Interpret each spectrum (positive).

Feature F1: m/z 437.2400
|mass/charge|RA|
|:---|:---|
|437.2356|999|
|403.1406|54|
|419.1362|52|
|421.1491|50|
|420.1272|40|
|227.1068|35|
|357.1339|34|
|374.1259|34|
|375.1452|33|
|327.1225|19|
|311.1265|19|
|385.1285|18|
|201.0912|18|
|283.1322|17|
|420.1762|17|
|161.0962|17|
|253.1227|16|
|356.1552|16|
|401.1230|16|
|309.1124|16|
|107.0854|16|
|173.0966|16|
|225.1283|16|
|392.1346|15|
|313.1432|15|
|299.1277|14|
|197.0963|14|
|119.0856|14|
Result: Small ions: 119.0856 C9H11+, 107.0854 C8H11+. RT 232 s.

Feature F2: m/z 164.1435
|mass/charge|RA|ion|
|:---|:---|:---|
|164.1435|999|precursor|
|135.1042|827|C9H13N+•|
|136.1129|197|C9H14N+|
|120.0808|185|C8H10N+|
|141.9784|70||
|136.0756|67||
|140.9821|46||
|119.0855|43|C9H11+|
|137.1152|36||
|118.9631|33||
|91.0542|31||
|100.0246|28||
Result: Best ion formula, uncertain: C11H18N+. The call may need more than this one scan. RT 232 s.
Possible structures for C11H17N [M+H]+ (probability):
- N,N-diethyl-3-methylaniline, CCN(CC)c1cccc(C)c1 35%
- N,N-diethyl-4-methylaniline, CCN(CC)c1ccc(C)cc1 3%
- not listed 62%

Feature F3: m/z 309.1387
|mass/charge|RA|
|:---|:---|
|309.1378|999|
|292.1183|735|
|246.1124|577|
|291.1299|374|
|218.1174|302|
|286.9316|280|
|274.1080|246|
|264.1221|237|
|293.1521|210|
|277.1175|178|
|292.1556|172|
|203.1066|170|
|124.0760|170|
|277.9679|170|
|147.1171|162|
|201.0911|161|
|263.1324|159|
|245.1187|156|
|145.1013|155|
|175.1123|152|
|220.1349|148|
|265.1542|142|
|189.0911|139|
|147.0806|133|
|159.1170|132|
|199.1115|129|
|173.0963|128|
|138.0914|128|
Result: Precursor loses H2O to 291.1299, CH2O2 to 263.1324. Small ions: 159.1170 C12H15+, 147.1171 C11H15+, 145.1013 C11H13+. RT 234 s.

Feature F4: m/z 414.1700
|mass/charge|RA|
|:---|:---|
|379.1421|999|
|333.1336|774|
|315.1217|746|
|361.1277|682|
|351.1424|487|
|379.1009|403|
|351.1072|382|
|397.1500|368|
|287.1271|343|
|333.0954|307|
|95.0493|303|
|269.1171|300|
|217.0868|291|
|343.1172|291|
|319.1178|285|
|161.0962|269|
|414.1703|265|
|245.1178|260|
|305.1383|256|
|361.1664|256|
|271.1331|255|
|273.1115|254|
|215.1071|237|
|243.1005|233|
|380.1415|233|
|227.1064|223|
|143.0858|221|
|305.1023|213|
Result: Small ions: 143.0858 C11H11+. RT 235 s.

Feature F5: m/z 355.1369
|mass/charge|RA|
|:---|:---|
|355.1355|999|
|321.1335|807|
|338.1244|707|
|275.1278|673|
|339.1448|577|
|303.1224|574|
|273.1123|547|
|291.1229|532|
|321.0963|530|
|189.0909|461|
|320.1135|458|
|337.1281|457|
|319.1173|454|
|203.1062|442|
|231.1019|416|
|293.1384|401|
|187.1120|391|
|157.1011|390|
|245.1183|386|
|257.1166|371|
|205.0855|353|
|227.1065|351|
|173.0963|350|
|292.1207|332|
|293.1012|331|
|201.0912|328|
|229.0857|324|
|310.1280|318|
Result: Likely metal adduct ion. RT 235 s.

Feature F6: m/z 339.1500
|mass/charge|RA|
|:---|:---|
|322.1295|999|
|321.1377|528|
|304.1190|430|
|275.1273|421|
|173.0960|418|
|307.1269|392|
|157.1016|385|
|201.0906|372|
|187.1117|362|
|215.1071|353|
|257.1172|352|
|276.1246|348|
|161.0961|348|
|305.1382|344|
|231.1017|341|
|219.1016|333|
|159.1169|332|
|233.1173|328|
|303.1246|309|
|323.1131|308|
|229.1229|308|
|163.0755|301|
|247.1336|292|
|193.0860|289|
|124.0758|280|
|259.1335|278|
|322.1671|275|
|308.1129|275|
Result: Reads as calcium adduct ion (CaC13H31O5S+). RT 236 s.

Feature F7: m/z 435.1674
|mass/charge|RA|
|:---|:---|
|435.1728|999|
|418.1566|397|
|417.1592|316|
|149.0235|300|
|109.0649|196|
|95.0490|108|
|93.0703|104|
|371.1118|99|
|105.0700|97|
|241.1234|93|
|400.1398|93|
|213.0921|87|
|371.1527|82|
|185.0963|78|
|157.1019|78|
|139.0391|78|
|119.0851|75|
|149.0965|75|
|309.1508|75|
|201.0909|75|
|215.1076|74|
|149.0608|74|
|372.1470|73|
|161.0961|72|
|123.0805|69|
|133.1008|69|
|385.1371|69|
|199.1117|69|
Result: Precursor loses H2O to 417.1592, CH2O2 + H2O to 371.1527. Small ions: 157.1019 C12H13+, 133.1008 C10H13+, 119.0851 C9H11+, 105.0700 C8H9+, 93.0703 C7H9+. RT 237 s.

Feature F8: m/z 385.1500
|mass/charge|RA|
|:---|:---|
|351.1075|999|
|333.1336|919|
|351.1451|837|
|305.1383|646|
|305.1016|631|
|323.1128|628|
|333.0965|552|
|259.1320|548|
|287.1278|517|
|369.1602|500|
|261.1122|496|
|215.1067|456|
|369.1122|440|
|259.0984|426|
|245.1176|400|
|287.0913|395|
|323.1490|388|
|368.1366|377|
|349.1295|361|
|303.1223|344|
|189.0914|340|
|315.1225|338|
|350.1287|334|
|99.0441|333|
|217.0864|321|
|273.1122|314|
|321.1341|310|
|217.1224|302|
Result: Likely metal adduct ion. RT 237 s.

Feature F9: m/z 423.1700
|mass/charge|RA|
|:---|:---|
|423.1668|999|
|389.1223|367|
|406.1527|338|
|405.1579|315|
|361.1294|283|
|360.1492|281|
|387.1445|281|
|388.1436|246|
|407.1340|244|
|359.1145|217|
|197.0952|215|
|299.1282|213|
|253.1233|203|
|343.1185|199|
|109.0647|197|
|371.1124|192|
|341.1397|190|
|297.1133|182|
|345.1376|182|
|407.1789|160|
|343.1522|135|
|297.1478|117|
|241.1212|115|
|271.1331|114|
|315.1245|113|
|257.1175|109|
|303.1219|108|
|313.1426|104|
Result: Precursor loses H2O to 405.1579. RT 238 s.

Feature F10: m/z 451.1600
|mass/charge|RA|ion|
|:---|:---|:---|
|451.1593|999|precursor|
|434.1553|374|C22H26O9+•|
|433.1556|347||
|447.3466|337||
|371.1499|260|C21H23O6+|
|393.2107|249||
|369.1356|208|C21H21O6+|
|341.1387|201|C20H21O5+|
|327.1228|200|C19H19O5+|
|405.1596|190||
|109.0648|139|C7H9O+|
|353.1397|137|C21H21O5+|
|121.0652|131|C8H9O+|
|173.0964|129|C12H13O+|
|388.1437|123||
|163.0759|122|C10H11O2+|
|399.1443|117||
|265.1219|111|C18H17O2+|
|135.0804|110|C9H11O+|
|295.1317|106|C19H19O3+|
|253.1232|106|C17H17O2+|
|217.0861|105|C13H13O3+|
|159.0809|103|C11H11O+|
|95.0493|102|C6H7O+|
|389.1213|100|C20H21O8+|
|435.1219|99||
|417.1585|99||
|279.1362|95|C19H19O2+|
Result: Best ion formula, uncertain: C22H27O10+. RT 238 s.

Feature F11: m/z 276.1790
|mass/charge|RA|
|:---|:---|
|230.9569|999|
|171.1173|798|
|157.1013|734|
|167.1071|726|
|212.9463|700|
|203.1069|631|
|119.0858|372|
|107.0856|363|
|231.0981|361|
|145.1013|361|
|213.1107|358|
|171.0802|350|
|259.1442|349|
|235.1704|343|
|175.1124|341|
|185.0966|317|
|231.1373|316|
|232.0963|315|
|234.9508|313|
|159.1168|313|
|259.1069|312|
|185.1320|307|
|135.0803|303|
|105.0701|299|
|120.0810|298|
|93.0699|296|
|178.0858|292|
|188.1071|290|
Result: Ion formula C13H26NO5+; adduct and structure open. This scan alone may not settle the call. RT 239 s.

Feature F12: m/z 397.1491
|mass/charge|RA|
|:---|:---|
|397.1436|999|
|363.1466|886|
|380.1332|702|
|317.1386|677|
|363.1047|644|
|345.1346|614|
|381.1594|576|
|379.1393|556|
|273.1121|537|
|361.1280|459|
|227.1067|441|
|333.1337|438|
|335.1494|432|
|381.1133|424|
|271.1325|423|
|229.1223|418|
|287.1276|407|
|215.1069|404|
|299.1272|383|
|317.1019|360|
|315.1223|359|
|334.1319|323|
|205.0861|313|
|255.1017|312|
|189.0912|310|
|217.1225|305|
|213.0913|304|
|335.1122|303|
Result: Likely metal adduct ion. RT 240 s.

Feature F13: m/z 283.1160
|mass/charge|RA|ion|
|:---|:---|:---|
|283.1155|999|precursor|
|219.1019|84|C13H15O3+|
|265.1448|76||
|177.0911|71|C11H13O2+|
|191.1069|68|C12H15O2+|
|119.0858|67|C9H11+|
|266.1024|66||
|121.0650|66|C8H9O+|
|123.0808|65|C8H11O+|
|203.1067|65|C13H15O2+|
|267.1226|62||
|224.1653|61||
|266.1363|60||
|249.1124|59||
|265.1065|49|C14H17O5+|
|163.0747|36|C10H11O2+|
|248.1289|36||
|238.1088|35||
|107.0857|35|C8H11+|
|201.0914|35|C13H13O2+|
|109.0647|35|C7H9O+|
|173.0966|34|C12H13O+|
|135.0807|34|C9H11O+|
|131.0856|33|C10H11+|
|159.1174|33|C12H15+|
|194.1180|32||
|93.0701|31|C7H9+|
|133.1013|30|C10H13+|
Result: Best ion formula, uncertain: C14H19O6+. This scan alone may not settle the call. RT 240 s.

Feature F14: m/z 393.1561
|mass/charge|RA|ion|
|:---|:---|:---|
|393.1545|999|precursor|
|376.1422|338||
|375.1484|272||
|375.1079|158||
|348.1483|150||
|357.1350|148|C20H21O6+|
|105.0701|141|C8H9+|
|227.1071|130|C15H15O2+|
|269.1165|129|C17H17O3+|
|358.1299|126||
|159.0808|125|C11H11O+|
|377.1630|125||
|255.1022|121|C16H15O3+|
|377.1223|118|C19H21O8+|
|315.1243|118|C18H19O5+|
|329.1408|116|C19H21O5+|
|95.0493|115|C6H7O+|
|359.1505|113||
|208.0740|110|C11H12O4+•|
|376.1796|102||
|145.1013|100|C11H13+|
|185.0963|98|C13H13O+|
|183.1165|96|C14H15+|
|311.1279|95|C19H19O4+|
|359.1145|79|C19H19O7+|
|331.1200|79|C18H19O6+|
|83.0496|65|C5H7O+|
|239.1067|64|C16H15O2+|
Result: Best ion formula, uncertain: C20H25O8+. This scan alone may not settle the call. RT 240 s.

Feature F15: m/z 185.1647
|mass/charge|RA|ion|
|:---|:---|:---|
|185.1649|999|precursor|
|103.0866|688|C4H11N2O+|
|84.9599|185||
|83.0857|60|C6H11+|
|104.0897|35||
|143.9967|34||
|102.9703|30||
|140.1068|21||
Result: Best ion formula, uncertain: C10H21N2O+. The call may need more than this one scan. RT 241 s.

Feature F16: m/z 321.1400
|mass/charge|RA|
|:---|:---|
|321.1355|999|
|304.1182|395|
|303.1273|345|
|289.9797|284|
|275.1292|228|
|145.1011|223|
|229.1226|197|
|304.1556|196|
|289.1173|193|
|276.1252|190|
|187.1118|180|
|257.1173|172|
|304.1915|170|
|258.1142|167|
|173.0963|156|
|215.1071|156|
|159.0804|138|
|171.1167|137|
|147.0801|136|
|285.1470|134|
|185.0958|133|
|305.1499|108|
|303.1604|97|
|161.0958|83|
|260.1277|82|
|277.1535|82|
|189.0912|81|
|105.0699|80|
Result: Small ions: 105.0699 C8H9+. RT 241 s.

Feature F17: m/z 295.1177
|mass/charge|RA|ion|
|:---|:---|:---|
|295.1163|999|precursor|
|278.1025|553||
|278.1389|369||
|189.0911|291|C12H13O2+|
|175.1122|272|C12H15O+|
|277.1085|270|C15H17O5+|
|232.0981|258||
|119.0857|255|C9H11+|
|203.1069|250|C13H15O2+|
|124.0759|247||
|163.1119|243|C11H15O+|
|133.1012|238|C10H13+|
|145.1015|217|C11H13+|
|147.0805|210|C10H11O+|
|125.0600|208|C7H9O2+|
|250.1077|208||
|259.1330|206||
|157.1014|204|C12H13+|
|161.0963|204|C11H13O+|
|231.1011|201|C14H15O3+|
|143.0854|188|C11H11+|
|235.0961|185|C13H15O4+|
|187.1112|161|C13H15O+|
|175.0755|118|C11H11O2+|
|105.0699|117|C8H9+|
|232.1327|115||
|117.0699|114|C9H9+|
|277.1484|114||
Result: Likely formula C15H18O6 ([M+H]+, ion C15H19O6+). RT 242 s.

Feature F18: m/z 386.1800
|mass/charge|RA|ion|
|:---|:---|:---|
|351.1449|999|C18H23O7+|
|333.1328|843|C18H21O6+|
|305.1374|726|C17H21O5+|
|351.1064|624||
|287.1274|562|C17H19O4+|
|305.1013|508|C16H17O6+|
|323.1128|437|C16H19O7+|
|93.0700|418|C7H9+|
|369.0448|412||
|369.1166|404||
|217.1225|398|C14H17O2+|
|352.1464|389||
|217.0863|362||
|259.0973|353|C15H15O4+|
|173.0963|335|C12H13O+|
|137.0598|331|C8H9O2+|
|245.1175|330|C15H17O3+|
|231.1015|320||
|277.1075|320|C15H17O5+|
|167.0707|313|C9H11O3+|
|105.0699|312|C8H9+|
|213.0909|311||
|109.0648|301|C7H9O+|
|259.1324|299|C16H19O3+|
|189.0912|298|C12H13O2+|
|199.1119|297|C14H15O+|
|315.1221|295|C18H19O5+|
|333.0972|289||
Result: Best ion formula, uncertain: C18H28NO8+. RT 242 s.

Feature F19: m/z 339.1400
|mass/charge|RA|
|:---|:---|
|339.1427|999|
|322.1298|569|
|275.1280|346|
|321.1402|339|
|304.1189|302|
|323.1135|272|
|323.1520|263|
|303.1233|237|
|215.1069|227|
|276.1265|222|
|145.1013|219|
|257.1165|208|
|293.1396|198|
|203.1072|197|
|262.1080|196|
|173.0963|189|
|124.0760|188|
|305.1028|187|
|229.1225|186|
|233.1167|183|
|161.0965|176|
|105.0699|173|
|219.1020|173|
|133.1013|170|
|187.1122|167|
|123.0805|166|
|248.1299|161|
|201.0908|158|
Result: Best ion formula, uncertain: C15H24NaO7+. The call may need more than this one scan. RT 242 s.

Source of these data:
Source given for the study: environmental samples
Acquired on: Q Exactive
Preparation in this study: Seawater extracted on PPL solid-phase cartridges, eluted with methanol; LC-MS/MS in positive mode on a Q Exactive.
Material: seawater dissolved organic matter
Method: positive mode
Extract: PPL solid-phase extraction
Dataset: Marine DOM Hawaii K-Bay Survey
Keywords: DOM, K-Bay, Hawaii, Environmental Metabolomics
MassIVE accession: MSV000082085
